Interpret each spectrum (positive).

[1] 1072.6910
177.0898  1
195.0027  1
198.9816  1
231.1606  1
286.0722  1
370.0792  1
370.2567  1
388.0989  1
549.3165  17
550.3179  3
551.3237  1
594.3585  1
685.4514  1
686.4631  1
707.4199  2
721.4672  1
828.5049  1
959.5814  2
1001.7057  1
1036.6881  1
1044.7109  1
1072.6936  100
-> Tentative composition C54H95N7NaO13+. A better scan would help confirm this. RT = 8.1 min

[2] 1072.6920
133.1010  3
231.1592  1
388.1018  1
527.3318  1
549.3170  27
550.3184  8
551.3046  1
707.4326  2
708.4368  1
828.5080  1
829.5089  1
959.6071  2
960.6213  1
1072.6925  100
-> Tentative composition C54H95N7NaO13+. RT = 8.1 min

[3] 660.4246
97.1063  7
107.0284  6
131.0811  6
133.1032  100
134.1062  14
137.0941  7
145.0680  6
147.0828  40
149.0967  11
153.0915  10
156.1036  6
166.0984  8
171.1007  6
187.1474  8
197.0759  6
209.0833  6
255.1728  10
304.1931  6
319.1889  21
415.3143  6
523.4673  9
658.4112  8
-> Fragments with one fitting formula: 156.1036 C8H14NO2+, 131.0811 C5H11N2O2+. RT = 8.7 min

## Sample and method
Source: Bacillus subtilis
Mass spectrometer: maXis
Strain: EA-CB0015
Genotype: morphotype T
Title: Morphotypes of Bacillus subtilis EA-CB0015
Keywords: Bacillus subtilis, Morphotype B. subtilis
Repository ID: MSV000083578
